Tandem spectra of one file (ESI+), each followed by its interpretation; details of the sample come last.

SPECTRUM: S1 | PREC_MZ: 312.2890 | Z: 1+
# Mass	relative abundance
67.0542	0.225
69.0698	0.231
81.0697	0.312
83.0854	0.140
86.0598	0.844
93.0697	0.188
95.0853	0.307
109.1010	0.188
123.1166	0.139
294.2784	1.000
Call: A weak lead: SPB 19:2;O2, C19H37NO2, [M+H]+. Estimated probability 0.88. Retention time: 6.1 min.
Assigned peaks: 294.2784: C19H36NO+ (loss of H2O) | 123.1166: C9H15+ (loss of C10H23NO2) | 109.1010: C8H13+ | 95.0853: C7H11+ | 93.0697: C7H9+ | 86.0598: C4H8NO+ | 83.0854: C6H11+ | 81.0697: C6H9+ | 69.0698: C5H9+ | 67.0542: C5H7+

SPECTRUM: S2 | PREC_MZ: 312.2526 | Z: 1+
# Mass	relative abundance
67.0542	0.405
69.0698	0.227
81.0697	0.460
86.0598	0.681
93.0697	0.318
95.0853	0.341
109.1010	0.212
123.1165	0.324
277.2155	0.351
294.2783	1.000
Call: The ion is C18H34NO3+. Estimated probability 0.98. Retention time: 6.1 min.
Assigned peaks: 277.2155: C18H29O2+ (loss of H2O + NH3) | 123.1165: C9H15+ (loss of C9H19NO3) | 109.1010: C8H13+ | 95.0853: C7H11+ | 93.0697: C7H9+ | 81.0697: C6H9+ | 69.0698: C5H9+ | 67.0542: C5H7+

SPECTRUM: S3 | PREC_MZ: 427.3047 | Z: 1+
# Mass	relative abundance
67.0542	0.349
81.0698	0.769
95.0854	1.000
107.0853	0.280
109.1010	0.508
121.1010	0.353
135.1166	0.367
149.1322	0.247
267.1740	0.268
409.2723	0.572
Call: C24H43O6+; most likely C24H42O6 as [M+H]+. No structure assigned. A better scan would help confirm this. Estimated probability 0.75. Retention time: 6.2 min.
Assigned peaks: 149.1322: C11H17+ | 135.1166: C10H15+ | 121.1010: C9H13+ | 109.1010: C8H13+ | 107.0853: C8H11+ | 95.0854: C7H11+ | 81.0698: C6H9+ | 67.0542: C5H7+

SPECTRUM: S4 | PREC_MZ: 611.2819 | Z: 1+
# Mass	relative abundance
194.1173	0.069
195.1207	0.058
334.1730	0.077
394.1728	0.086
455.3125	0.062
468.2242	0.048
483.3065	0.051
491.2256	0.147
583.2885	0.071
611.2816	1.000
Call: C33H40N4NaO6+; most likely C33H40N4O6 as [M+Na]+. No structure assigned. Class: Peptidomimetics. Another ion of the same compound would help confirm this. Estimated probability 0.84. Retention time: 6.2 min.
Assigned peaks: 611.2816: C33H40N4NaO6+ precursor | 583.2885: C32H40N4NaO5+ (loss of CO) | 491.2256: C25H32N4NaO5+ (loss of C8H8O) | 468.2242: C27H31N3NaO3+ (loss of C6H9NO3) | 394.1728: C20H25N3NaO4+ | 334.1730: C15H25N3NaO4+ | 195.1207: C7H16N4NaO+ | 194.1173: C11H16NO2+

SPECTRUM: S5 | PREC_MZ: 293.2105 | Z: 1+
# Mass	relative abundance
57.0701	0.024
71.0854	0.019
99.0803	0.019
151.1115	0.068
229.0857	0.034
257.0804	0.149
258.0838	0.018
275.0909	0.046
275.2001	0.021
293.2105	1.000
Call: The ion is C18H29O3+. Retention time: 6.2 min.

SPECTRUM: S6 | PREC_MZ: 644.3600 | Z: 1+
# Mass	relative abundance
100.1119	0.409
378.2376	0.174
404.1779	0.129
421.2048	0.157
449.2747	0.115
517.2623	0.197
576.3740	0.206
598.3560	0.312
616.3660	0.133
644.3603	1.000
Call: C31H51N5NaO8+; most likely C31H51N5O8 as [M+Na]+. No structure assigned. Another ion of the same compound would help confirm this. Estimated probability 0.75. Retention time: 6.2 min.
Assigned peaks: 644.3603: C31H51N5NaO8+ precursor | 616.3660: C30H51N5NaO7+ (loss of CO) | 598.3560: C30H49N5NaO6+ (loss of CH2O2) | 517.2623: C24H38N4NaO7+ (loss of C7H13NO) | 449.2747: C23H37N4O5+ (loss of C8H14NNaO3) | 421.2048: C18H30N4NaO6+ | 378.2376: C20H32N3O4+ | 100.1119: C6H14N+

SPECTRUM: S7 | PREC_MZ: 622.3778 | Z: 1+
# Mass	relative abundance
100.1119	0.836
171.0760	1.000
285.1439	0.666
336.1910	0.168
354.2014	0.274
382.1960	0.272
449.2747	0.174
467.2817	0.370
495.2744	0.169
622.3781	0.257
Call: C31H52N5O8+; most likely C31H51N5O8 as [M+H]+. No structure assigned. Estimated probability 0.80. Retention time: 6.2 min.
Assigned peaks: 622.3781: C31H52N5O8+ precursor | 449.2747: C23H37N4O5+ (loss of C8H15NO3) | 382.1960: C18H28N3O6+ | 354.2014: C17H28N3O5+ | 336.1910: C17H26N3O4+ | 285.1439: C13H21N2O5+ | 171.0760: C7H11N2O3+ | 100.1119: C6H14N+

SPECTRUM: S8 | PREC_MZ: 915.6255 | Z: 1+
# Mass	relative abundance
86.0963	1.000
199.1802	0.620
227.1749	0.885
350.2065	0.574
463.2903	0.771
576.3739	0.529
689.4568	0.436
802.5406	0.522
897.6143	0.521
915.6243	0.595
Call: Best ion formula, uncertain: C48H83N8O9+. A better scan would help confirm this. Estimated probability 0.74. Retention time: 6.2 min.
Assigned peaks: 915.6243: C48H83N8O9+ precursor | 897.6143: C48H81N8O8+ (loss of H2O) | 802.5406: C42H72N7O8+ (loss of C6H11NO) | 689.4568: C36H61N6O7+ | 576.3739: C30H50N5O6+ | 350.2065: C18H28N3O4+ | 227.1749: C12H23N2O2+ | 199.1802: C11H23N2O+ | 86.0963: C5H12N+

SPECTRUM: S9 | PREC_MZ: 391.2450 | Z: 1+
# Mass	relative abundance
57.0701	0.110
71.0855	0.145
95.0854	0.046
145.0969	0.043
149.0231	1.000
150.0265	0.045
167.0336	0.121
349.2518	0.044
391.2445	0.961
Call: Best ion formula, uncertain: C21H36NaO5+. A better scan would help confirm this. Estimated probability 0.81. Retention time: 6.3 min.
Assigned peaks: 391.2445: C21H36NaO5+ precursor | 167.0336: C8H7O4+ | 149.0231: C8H5O3+ | 95.0854: C7H11+ | 71.0855: C5H11+ | 57.0701: C4H9+

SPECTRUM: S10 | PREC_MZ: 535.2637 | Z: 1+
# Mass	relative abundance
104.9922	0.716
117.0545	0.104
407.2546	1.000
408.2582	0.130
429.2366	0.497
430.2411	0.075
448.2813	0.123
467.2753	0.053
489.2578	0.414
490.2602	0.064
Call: Losses from the precursor: CH2O2 to 489.2578. Small ions: 117.0545 C5H9O3+. Retention time: 6.3 min.

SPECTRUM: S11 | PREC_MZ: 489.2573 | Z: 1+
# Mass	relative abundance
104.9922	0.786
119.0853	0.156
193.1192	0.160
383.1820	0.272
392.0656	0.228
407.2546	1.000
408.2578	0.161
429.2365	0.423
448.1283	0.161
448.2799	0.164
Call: Losses from the precursor: C2H4O2 to 429.2365. Small ions: 119.0853 C9H11+. Retention time: 6.3 min.

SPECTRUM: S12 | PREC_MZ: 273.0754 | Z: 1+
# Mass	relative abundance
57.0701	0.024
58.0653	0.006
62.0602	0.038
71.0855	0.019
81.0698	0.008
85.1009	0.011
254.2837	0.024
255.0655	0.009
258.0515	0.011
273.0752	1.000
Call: The ion is C15H13O5+. Retention time: 6.3 min.

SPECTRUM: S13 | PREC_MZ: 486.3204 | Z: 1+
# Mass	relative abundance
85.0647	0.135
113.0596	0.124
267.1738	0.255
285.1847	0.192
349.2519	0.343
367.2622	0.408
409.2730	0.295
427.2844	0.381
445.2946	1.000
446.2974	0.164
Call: Best ion formula, uncertain: C29H44NO5+. Another ion of the same compound would help confirm this. Estimated probability 0.81. Retention time: 6.3 min.
Assigned peaks: 445.2946: C27H41O5+ (loss of C2H3N) | 427.2844: C27H39O4+ (loss of C2H5NO) | 409.2730: C27H37O3+ (loss of C2H7NO2) | 367.2622: C25H35O2+ (loss of C4H9NO3) | 349.2519: C25H33O+ (loss of C4H11NO4) | 285.1847: C19H25O2+ | 267.1738: C19H23O+ | 113.0596: C6H9O2+ | 85.0647: C5H9O+

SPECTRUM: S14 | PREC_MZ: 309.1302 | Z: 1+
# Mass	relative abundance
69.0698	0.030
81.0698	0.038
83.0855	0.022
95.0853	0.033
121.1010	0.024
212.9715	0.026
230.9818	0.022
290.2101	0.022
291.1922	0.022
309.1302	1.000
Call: C14H22NaO6+; most likely C14H22O6 as [M+Na]+. No structure assigned. Estimated probability 0.77. Retention time: 6.3 min.
Assigned peaks: 309.1302: C14H22NaO6+ precursor | 121.1010: C9H13+ (loss of C5H9NaO6) | 95.0853: C7H11+ | 83.0855: C6H11+ | 81.0698: C6H9+ | 69.0698: C5H9+

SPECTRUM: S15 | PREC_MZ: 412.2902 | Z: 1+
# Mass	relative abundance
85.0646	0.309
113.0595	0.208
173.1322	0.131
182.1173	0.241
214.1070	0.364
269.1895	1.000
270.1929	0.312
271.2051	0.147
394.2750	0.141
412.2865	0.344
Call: Small ions: 173.1322 C13H17+, 113.0595 C6H9O2+, 85.0646 C5H9O+. Retention time: 6.3 min.

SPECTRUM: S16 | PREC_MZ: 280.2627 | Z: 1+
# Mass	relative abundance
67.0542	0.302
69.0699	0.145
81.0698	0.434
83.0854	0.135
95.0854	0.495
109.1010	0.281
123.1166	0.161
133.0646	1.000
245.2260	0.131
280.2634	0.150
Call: The ion is C18H34NO+. Estimated probability 0.99. Retention time: 6.3 min.
Assigned peaks: 280.2634: C18H34NO+ precursor | 245.2260: C18H29+ (loss of H2O + NH3) | 123.1166: C9H15+ (loss of C9H19NO) | 109.1010: C8H13+ (loss of C10H21NO) | 95.0854: C7H11+ (loss of C11H23NO) | 83.0854: C6H11+ (loss of C12H23NO) | 81.0698: C6H9+ (loss of C12H25NO) | 69.0699: C5H9+ | 67.0542: C5H7+

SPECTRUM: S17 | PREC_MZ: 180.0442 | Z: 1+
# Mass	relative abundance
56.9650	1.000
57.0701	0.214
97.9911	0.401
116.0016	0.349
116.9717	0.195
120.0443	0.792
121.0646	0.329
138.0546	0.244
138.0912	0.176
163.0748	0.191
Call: Small ions: 57.0701 C4H9+. Retention time: 6.3 min.

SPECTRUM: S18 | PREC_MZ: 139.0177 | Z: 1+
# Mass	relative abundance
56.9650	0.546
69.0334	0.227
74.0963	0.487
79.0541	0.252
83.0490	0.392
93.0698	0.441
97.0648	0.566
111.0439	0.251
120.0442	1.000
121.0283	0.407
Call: Reads as calcium adduct ion (CaC4H7N2O+). A better scan would help confirm this. Estimated probability 0.77. Retention time: 6.3 min.

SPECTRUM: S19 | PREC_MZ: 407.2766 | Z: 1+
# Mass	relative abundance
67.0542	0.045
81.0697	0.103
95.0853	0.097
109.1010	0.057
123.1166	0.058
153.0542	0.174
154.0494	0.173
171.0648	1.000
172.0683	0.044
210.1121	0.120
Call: Best ion formula, uncertain: C24H39O5+. A better scan would help confirm this. Estimated probability 0.55. Retention time: 6.4 min.
Assigned peaks: 171.0648: C8H11O4+ | 153.0542: C8H9O3+ | 123.1166: C9H15+ | 109.1010: C8H13+ | 95.0853: C7H11+ | 81.0697: C6H9+ | 67.0542: C5H7+

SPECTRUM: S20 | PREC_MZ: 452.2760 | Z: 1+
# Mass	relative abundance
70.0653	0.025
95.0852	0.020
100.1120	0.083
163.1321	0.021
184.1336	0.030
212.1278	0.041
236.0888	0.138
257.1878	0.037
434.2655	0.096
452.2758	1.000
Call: [M+Na]+ of C26H39NO4; probably Antibiotic PF 1052, CCC(C)C1C(=O)C(=C(O)C2C3C(C)CC(C)CC3C=CC2C2(C)OC2C)C(=O)N1C or a near isomer. Estimated probability 0.76. Retention time: 6.4 min.
Structure candidates for C26H39NO4 [M+Na]+, most likely first: 30% Antibiotic PF 1052, CCC(C)C1C(=O)C(=C(O)C2C3C(C)CC(C)CC3C=CC2C2(C)OC2C)C(=O)N1C | 4% CC(C)CC1C(=O)C(=C(O)C2C3C(C)CC(C)CC3C=CC2C2(C)OC2C)C(=O)N1C | 3% Myceliothermophin F, CC=C(C)C1C(C)=CC2(C)CC(C)(O)CCC2C1C(=O)C1=CC(O)(CC(C)C)NC1=O | 63% other
Assigned peaks: 452.2758: C26H39NNaO4+ precursor | 434.2655: C26H37NNaO3+ (loss of H2O) | 257.1878: C16H26NaO+ (loss of C10H13NO3) | 236.0888: C10H15NNaO4+ | 212.1278: C11H18NO3+ | 184.1336: C10H18NO2+ | 163.1321: C8H19O3+ | 100.1120: C6H14N+ | 95.0852: C7H11+ | 70.0653: C4H8N+

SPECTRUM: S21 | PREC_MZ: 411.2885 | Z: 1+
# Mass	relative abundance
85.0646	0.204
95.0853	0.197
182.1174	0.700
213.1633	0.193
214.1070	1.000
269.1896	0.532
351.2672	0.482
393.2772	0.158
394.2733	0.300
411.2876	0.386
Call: The ion is C27H39O3+. Estimated probability 0.96. Retention time: 6.4 min.
Structure candidates, most likely first: 15% CC(=O)OC1CCC2(C)C3CCC4(C)C(CC5CCCCC54C(C)=O)C3CC3OC32C1 as [M+H-H2O]+ | 14% CC(=O)OC1CCC2(C)C(=CCC3C2CCC2(C)C3CC3CC=CCC32C(C)=O)C1 as [M+H]+ | 6% CC(=O)OC1CC2C3(C)CCCC(C)(C)C3CCC2(C)C2CC=C(C=O)C(C=O)C12C as [M+H-H2O]+ | 65% other
Assigned peaks: 411.2876: C27H39O3+ precursor | 393.2772: C27H37O2+ (loss of H2O) | 351.2672: C25H35O+ (loss of C2H4O2) | 269.1896: C19H25O+ (loss of C8H14O2) | 213.1633: C16H21+ (loss of C11H18O3) | 95.0853: C7H11+ | 85.0646: C5H9O+

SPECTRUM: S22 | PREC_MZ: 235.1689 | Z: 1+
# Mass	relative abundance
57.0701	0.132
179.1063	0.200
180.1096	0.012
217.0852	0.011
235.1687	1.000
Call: Likely 3,5-Ditert-butyl-4-hydroxybenzaldehyde, CC(C)(C)c1cc(C=O)cc(C(C)(C)C)c1O (C15H22O2, [M+H]+). Estimated probability 0.88. Retention time: 6.5 min.
Structure candidates for C15H22O2 [M+H]+, most likely first: 88% 3,5-Ditert-butyl-4-hydroxybenzaldehyde, CC(C)(C)c1cc(C=O)cc(C(C)(C)C)c1O | 6% 3,5-Di-tert-butylsalicylaldehyde, CC(C)(C)c1cc(C=O)c(O)c(C(C)(C)C)c1 | 6% other
Assigned peaks: 235.1687: C15H23O2+ precursor | 179.1063: C11H15O2+ (loss of C4H8) | 57.0701: C4H9+ (loss of C11H14O2)

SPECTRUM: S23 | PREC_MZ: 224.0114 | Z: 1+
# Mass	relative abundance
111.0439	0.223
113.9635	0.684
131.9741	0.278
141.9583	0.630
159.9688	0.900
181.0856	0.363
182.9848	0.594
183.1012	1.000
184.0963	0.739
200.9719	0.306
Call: Reads as iron adduct ion (FeC7H10N3O2+). Estimated probability 0.90. Retention time: 6.5 min.

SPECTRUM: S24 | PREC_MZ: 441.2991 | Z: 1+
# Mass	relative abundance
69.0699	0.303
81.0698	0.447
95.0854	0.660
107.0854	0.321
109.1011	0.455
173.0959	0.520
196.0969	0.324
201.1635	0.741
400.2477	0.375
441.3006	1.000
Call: C28H41O4+; most likely C28H40O4 as [M+H]+. No structure assigned. Class: Steroids and steroid derivatives. Estimated probability 0.77. Retention time: 6.5 min.
Assigned peaks: 441.3006: C28H41O4+ precursor | 201.1635: C15H21+ | 173.0959: C12H13O+ | 109.1011: C8H13+ | 107.0854: C8H11+ | 95.0854: C7H11+ | 81.0698: C6H9+ | 69.0699: C5H9+

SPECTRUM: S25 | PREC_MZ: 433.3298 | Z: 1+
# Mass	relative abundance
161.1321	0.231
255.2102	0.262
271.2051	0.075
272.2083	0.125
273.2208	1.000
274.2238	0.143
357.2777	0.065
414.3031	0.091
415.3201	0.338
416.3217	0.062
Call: Tentatively Barbourgenin, CC1C2C(CC3C4CCC5CC(O)CCC5(C)C4CCC32C)OC12CCC(CO)CO2 or a related isomer (C27H44O4, [M+H]+). Estimated probability 0.51. Retention time: 6.5 min.
Assigned peaks: 415.3201: C27H43O3+ (loss of H2O) | 357.2777: C24H37O2+ (loss of C3H8O2) | 273.2208: C19H29O+ (loss of C8H16O3) | 271.2051: C19H27O+ (loss of C8H18O3) | 255.2102: C19H27+ (loss of C8H18O4) | 161.1321: C12H17+

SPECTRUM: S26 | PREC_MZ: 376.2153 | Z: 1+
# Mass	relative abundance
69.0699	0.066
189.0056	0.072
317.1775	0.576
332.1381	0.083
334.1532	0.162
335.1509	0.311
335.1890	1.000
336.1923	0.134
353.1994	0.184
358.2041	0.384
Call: Losses from the precursor: H2O to 358.2041. Small ions: 69.0699 C5H9+. Retention time: 6.5 min.

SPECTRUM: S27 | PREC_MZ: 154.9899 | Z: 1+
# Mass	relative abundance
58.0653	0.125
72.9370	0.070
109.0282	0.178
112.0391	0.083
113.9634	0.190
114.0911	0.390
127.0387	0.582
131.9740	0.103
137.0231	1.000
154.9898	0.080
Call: Reads as iron adduct ion (FeC4H7N2O+). A better scan would help confirm this. Estimated probability 0.91. Retention time: 6.5 min.

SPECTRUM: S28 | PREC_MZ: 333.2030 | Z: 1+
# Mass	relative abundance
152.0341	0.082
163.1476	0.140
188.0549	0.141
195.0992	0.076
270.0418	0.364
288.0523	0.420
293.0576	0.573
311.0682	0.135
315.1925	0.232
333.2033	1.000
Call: Best ion formula, uncertain: C18H30NaO4+. Some main peaks are unassigned, so the spectrum may be mixed. Retention time: 6.6 min.

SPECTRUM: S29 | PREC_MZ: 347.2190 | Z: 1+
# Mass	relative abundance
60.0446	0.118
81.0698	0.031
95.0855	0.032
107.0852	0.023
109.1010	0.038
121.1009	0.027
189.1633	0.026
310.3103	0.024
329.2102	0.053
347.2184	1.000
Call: Small ions: 121.1009 C9H13+, 109.1010 C8H13+, 107.0852 C8H11+, 95.0855 C7H11+, 81.0698 C6H9+, 60.0446 C2H6NO+. Retention time: 6.6 min.

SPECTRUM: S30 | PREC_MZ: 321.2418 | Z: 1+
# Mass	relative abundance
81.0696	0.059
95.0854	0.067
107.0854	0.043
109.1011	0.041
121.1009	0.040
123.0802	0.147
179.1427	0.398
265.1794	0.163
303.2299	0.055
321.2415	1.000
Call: A weak lead: FA 20:4;O, C20H32O3, [M+H]+. Estimated probability 0.52. Retention time: 6.6 min.
Assigned peaks: 321.2415: C20H33O3+ precursor | 265.1794: C16H25O3+ (loss of C4H8) | 179.1427: C12H19O+ (loss of C8H14O2) | 123.0802: C8H11O+ (loss of C12H22O2) | 121.1009: C9H13+ | 109.1011: C8H13+ | 107.0854: C8H11+ | 95.0854: C7H11+ | 81.0696: C6H9+

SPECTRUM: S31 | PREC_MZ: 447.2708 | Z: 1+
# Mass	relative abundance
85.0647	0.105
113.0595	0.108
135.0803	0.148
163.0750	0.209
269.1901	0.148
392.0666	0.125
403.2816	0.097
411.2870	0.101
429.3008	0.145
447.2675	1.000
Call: Losses from the precursor: CO2 to 403.2816. Small ions: 135.0803 C9H11O+, 113.0595 C6H9O2+, 85.0647 C5H9O+. Retention time: 6.6 min.

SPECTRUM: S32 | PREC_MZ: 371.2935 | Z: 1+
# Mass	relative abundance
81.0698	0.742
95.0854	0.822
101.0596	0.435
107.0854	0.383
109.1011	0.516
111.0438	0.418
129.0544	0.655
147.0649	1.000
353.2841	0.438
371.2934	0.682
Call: The ion is C25H39O2+. Estimated probability 1.00. Retention time: 6.6 min.
Assigned peaks: 371.2934: C25H39O2+ precursor | 353.2841: C25H37O+ (loss of H2O) | 111.0438: C6H7O2+ | 109.1011: C8H13+ | 107.0854: C8H11+ | 101.0596: C5H9O2+ | 95.0854: C7H11+ | 81.0698: C6H9+

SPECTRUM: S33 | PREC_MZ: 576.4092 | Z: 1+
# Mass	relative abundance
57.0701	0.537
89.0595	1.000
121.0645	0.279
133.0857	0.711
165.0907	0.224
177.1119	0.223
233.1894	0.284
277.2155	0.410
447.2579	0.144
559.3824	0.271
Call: Tentatively Anapoe-X-114, CC(C)(C)CC(C)(C)c1ccc(OCCOCCOCCOCCOCCOCCOCCOCCO)cc1 (C30H54O9, [M+NH4]+). Estimated probability 0.54. Retention time: 6.7 min.
Structure candidates for C30H54O9 [M+NH4]+, most likely first: 54% Anapoe-X-114, CC(C)(C)CC(C)(C)c1ccc(OCCOCCOCCOCCOCCOCCOCCOCCO)cc1 | 11% CCCCCCCCc1ccc(OCCOCCOCCOCCOCCOCCOCCOCCO)cc1 | 35% other
Assigned peaks: 559.3824: C30H55O9+ (loss of NH3) | 447.2579: C22H39O9+ (loss of C8H19N) | 277.2155: C18H29O2+ | 233.1894: C16H25O+ | 177.1119: C8H17O4+ | 165.0907: C10H13O2+ | 133.0857: C6H13O3+ | 121.0645: C8H9O+ | 89.0595: C4H9O2+ | 57.0701: C4H9+

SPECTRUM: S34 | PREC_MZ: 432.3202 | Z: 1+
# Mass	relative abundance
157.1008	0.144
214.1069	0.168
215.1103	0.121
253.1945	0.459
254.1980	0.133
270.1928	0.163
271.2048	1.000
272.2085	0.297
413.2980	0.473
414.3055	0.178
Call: Small ions: 157.1008 C12H13+. Retention time: 6.7 min.

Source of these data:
Species: Alternaria
MS platform: Q Exactive
Study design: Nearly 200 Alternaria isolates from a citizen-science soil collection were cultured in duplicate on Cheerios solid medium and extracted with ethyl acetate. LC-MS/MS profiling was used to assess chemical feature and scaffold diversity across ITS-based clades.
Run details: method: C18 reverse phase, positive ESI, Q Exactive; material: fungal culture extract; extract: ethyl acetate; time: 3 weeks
Study: Chemical and Genetic Fungal Diversity
Accession: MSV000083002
